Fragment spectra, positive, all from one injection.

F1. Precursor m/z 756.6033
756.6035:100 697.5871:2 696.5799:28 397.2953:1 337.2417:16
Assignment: Losses from the precursor: C2H4O2 to 696.5799. Candidate ion formulas, none certain: C43H82NO9+ (score 0.12, explains 100%). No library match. Retention time: 9.3 min.

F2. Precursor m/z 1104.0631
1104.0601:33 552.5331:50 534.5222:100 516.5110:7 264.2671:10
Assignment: Tentative composition C70H139N2O6+. Much of the strong signal is not assigned to this ion. Retention time: 7.1 min.

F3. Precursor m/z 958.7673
958.7709:47[C56H105NNaO9+ precursor] 680.6176:100 301.1402:23[C16H22NaO4+]
Assignment: Tentative composition C56H105NNaO9+. This ion alone may not settle the call. Confidence 0.53. Retention time: 9.3 min.

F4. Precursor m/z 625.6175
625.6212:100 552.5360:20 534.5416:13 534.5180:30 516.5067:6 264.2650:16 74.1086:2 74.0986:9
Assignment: Likely inorganic or metal-containing ion. Confidence 0.80. Retention time: 7.2 min.

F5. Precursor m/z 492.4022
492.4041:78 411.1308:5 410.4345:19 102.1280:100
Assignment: Tentative composition C30H54NO4+. This scan alone may not settle the call. Confidence 0.80. Retention time: 7.9 min.

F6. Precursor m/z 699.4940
699.4909:100[C37H73NaO8P+ precursor] 601.5143:17[C37H70NaO4+ loss of H3PO4] 579.5328:15[C35H72NaO4+] 447.2468:1
Assignment: Likely formula C37H73O8P ([M+Na]+, ion C37H73NaO8P+). Likely class: Glycerophospholipids. This scan alone may not settle the call. Confidence 0.91. Retention time: 9.5 min.

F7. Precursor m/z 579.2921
579.2875:27[C32H44NaO8+ precursor] 301.1405:100[C16H22NaO4+]
Assignment: Tentative composition C32H44NaO8+. This scan alone may not settle the call. Confidence 0.89. Retention time: 7.5 min.

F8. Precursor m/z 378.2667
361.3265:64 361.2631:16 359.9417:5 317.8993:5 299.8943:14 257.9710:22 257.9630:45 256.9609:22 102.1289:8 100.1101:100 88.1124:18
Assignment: By mass alone: 102.1289 C6H16N+, 88.1124 C5H14N+. No formula scored well. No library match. Retention time: 9.5 min.

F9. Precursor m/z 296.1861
279.1593:24[C16H23O4+ loss of NH3] 205.0861:20 149.0232:100[C8H5O3+] 121.0284:3
Assignment: [M+NH4]+ of C16H22O4; probably Dibutyl phthalate, CCCCOC(=O)c1ccccc1C(=O)OCCCC or a near isomer. Likely class: Benzene and substituted derivatives. Confidence 0.90. Retention time: 8.8 min.
Possible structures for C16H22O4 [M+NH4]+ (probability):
Dibutyl phthalate, CCCCOC(=O)c1ccccc1C(=O)OCCCC: 45%
Diisobutyl phthalate, CC(C)COC(=O)c1ccccc1C(=O)OCC(C)C: 3%
something else: 52%

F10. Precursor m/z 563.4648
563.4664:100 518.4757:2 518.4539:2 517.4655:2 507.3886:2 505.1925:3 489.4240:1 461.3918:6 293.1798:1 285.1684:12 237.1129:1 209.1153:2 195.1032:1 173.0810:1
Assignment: Composition C33H64NaO5+; not identified further. This ion alone may not settle the call. Retention time: 7.4 min.

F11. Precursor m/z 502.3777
502.3764:100[C27H52NO7+ precursor] 485.3466:41[C27H49O7+ loss of NH3] 359.2037:13[C18H31O7+] 291.2326:4 247.2036:2[C17H27O+] 177.1088:2 165.0909:4[C10H13O2+] 133.0863:4 121.0620:2 111.0944:2 89.0633:1 88.1127:4
Assignment: Likely formula C27H48O7 ([M+NH4]+, ion C27H52NO7+). Confidence 0.89. Retention time: 10.2 min.
Possible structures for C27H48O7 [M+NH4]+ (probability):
CCCCCCC(C)(C)c1ccc(OCCOCCOCCOCCOCCOCCO)cc1: 13%
CCCCCCCCCc1ccc(OCCOCCOCCOCCOCCOCCO)cc1: 12%
something else: 75%

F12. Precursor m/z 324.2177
324.2177:100[C18H30NO4+ precursor] 289.2080:7 282.1812:3 279.1584:16[C16H23O4+ loss of C2H7N] 279.1417:3 205.0878:16 149.0233:34[C8H5O3+]
Assignment: Tentative composition C18H30NO4+. This scan alone may not settle the call. Confidence 0.76. Retention time: 8.0 min.

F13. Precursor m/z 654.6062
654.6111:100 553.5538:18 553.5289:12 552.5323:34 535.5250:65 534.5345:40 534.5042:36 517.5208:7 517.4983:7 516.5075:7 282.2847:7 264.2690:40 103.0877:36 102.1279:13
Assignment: By mass alone: 103.0877 C4H11N2O+, 102.1279 C6H16N+. No formula scored well. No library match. Retention time: 7.2 min.

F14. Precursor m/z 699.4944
699.4889:100[C37H73NaO8P+ precursor] 697.2897:1 607.3920:1 601.5189:17[C37H70NaO4+ loss of H3PO4] 579.5339:14[C35H72NaO4+] 551.3246:2 524.4845:1 495.2683:2 439.1959:1 120.9690:1[C2H2O4P+]
Assignment: Likely formula C37H73O8P ([M+Na]+, ion C37H73NaO8P+). Likely class: Glycerophospholipids. This scan alone may not settle the call. Confidence 0.74. Retention time: 7.6 min.

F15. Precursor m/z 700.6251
700.6172:100 683.6005:97[C42H83O4S+ loss of NH3] 602.5193:66[C35H72NO4S+ loss of C7H14] 580.5389:48 537.4993:3 413.3071:23 143.0145:12
Assignment: Composition C42H86NO4S+; not identified further. This scan alone may not settle the call. Confidence 0.91. Retention time: 10.0 min.

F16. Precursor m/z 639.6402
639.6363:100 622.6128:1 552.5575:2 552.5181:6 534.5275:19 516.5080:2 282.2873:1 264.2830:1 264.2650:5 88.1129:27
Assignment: Candidate ion formulas, none certain: C40H83N2O3+ (score 0.63, explains 51%). If right, neutral C40H82N2O3, [M+H]+. Under C40H83N2O3+: fragment formulas: 622.6128 C40H80NO3+, 88.1129 C5H14N+. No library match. Retention time: 7.1 min.

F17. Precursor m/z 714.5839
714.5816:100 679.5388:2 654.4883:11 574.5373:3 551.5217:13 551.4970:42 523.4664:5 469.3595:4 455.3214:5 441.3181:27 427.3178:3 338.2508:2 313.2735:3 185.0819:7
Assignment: Composition C41H80NO8+; not identified further. Retention time: 7.1 min.

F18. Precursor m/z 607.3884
607.3915:100[C38H56O4P+ precursor] 551.3298:36[C34H48O4P+ loss of C4H8] 495.2656:44[C30H40O4P+] 439.2040:17[C26H32O4P+] 383.1400:8[C22H24O4P+] 327.0762:4[C18H16O4P+]
Assignment: Likely formula C38H55O4P ([M+H]+, ion C38H56O4P+). Confidence 0.87. Retention time: 7.6 min.
Possible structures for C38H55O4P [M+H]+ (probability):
CC(C)(C)c1ccc(OP(=O)(Oc2ccc(C(C)(C)C)cc2C(C)(C)C)Oc2ccc(C(C)(C)C)cc2C(C)(C)C)cc1 (in silico): 16%
(2-tert-butylphenyl) bis(2,4-ditert-butylphenyl) phosphate, CC(C)(C)c1ccc(OP(=O)(Oc2ccccc2C(C)(C)C)Oc2ccc(C(C)(C)C)cc2C(C)(C)C)c(C(C)(C)C)c1: 4%
something else: 80%

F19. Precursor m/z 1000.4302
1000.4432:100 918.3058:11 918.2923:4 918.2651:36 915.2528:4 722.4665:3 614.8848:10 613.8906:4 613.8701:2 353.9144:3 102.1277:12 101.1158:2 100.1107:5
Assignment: By mass alone: 102.1277 C6H16N+, 100.1107 C6H14N+. No formula scored well. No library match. Retention time: 10.5 min.

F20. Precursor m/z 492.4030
492.4048:92[C30H54NO4+ precursor] 475.1892:3 411.1158:4 391.2801:7 149.0192:3 102.1288:100[C6H16N+] 60.0862:3
Assignment: Tentative composition C30H54NO4+. This scan alone may not settle the call. Confidence 0.72. Retention time: 7.4 min.
Possible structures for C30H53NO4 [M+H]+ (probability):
CCCCCCNC(=O)CCC(C)C1CCC2C3C(O)CC4CC(O)CCC4(C)C3CC(O)C12C: 30%
CCCCCCNC(=O)CCC(C)C1CCC2C3C(O)C(O)C4CC(O)CCC4(C)C3CCC12C (in silico): 3%
something else: 67%

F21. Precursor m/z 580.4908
580.4867:9[C35H66NO5+ precursor] 545.4445:6 517.4585:100[C34H61O3+ loss of CH5NO2] 302.1451:31 301.1417:36
Assignment: Tentative composition C35H66NO5+. Confidence 0.58. Retention time: 7.4 min.

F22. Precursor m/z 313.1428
313.1450:49[C19H21O4+ precursor] 296.2014:5 239.0715:9[C15H11O3+ loss of C4H10O] 205.0866:24[C12H13O3+] 170.1150:8 149.0226:100[C8H5O3+] 121.0265:3 91.0553:59[C7H7+]
Assignment: [M+H]+ of C19H20O4; probably Benzyl butyl phthalate, CCCCOC(=O)c1ccccc1C(=O)OCc1ccccc1 or a near isomer. Confidence 0.81. Retention time: 7.5 min.
Possible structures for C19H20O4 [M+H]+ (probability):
Benzyl butyl phthalate, CCCCOC(=O)c1ccccc1C(=O)OCc1ccccc1: 45%
something else: 55%

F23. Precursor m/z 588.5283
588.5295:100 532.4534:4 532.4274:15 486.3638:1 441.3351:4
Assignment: Composition C36H71NNaO3+; not identified further. This ion alone may not settle the call. Retention time: 7.5 min.

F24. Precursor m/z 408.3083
391.2845:93[C24H39O4+ loss of NH3] 279.1678:4 279.1562:13 167.0333:12[C8H7O4+] 149.0230:100[C8H5O3+] 113.1346:3
Assignment: Likely formula C24H38O4 ([M+NH4]+, ion C24H42NO4+). Likely class: Benzene and substituted derivatives. Confidence 0.86. Retention time: 10.3 min.
Possible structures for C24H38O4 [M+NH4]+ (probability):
Bis(2-ethylhexyl) terephthalate, CCCCC(CC)COC(=O)c1ccc(C(=O)OCC(CC)CCCC)cc1: 30%
bis(2-ethylhexyl) benzene-1,3-dicarboxylate, CCCCC(CC)COC(=O)c1cccc(C(=O)OCC(CC)CCCC)c1: 9%
dioctyl benzene-1,4-dicarboxylate, CCCCCCCCOC(=O)c1ccc(C(=O)OCCCCCCCC)cc1: 6%
bis(6-methylheptyl) benzene-1,3-dicarboxylate, CC(C)CCCCCOC(=O)c1cccc(C(=O)OCCCCCC(C)C)c1: 4%
dioctyl benzene-1,3-dicarboxylate, CCCCCCCCOC(=O)c1cccc(C(=O)OCCCCCCCC)c1: 4%
something else: 47%

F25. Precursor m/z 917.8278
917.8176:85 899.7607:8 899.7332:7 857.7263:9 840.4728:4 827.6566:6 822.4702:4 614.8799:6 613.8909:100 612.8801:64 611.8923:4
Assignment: Tentative composition C57H109N2O6+. This ion alone may not settle the call. Retention time: 10.6 min.

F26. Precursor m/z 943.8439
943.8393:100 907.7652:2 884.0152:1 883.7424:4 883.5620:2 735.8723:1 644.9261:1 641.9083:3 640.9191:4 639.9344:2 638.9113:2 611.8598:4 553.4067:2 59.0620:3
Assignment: Tentative composition C59H111N2O6+. This ion alone may not settle the call. Retention time: 10.7 min.

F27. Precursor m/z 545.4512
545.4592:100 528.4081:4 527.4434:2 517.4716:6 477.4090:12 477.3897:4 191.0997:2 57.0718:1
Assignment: Losses from the precursor: H2O to 527.4434, C5H8 to 477.3897. No formula scored well. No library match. Retention time: 7.3 min.

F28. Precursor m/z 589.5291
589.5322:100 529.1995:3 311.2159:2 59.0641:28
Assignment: Composition C37H69N2O3+; not identified further. This ion alone may not settle the call. Retention time: 8.2 min.

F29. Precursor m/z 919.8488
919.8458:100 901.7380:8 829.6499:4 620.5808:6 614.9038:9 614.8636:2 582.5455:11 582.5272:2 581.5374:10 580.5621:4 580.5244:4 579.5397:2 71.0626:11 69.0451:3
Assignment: Tentative composition C58H112NO6+. The selected precursor is its M+1 isotope peak. Retention time: 10.9 min.

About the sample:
Material: lipid standards
Run type: standard
Method: positive mode QTOF
Dataset: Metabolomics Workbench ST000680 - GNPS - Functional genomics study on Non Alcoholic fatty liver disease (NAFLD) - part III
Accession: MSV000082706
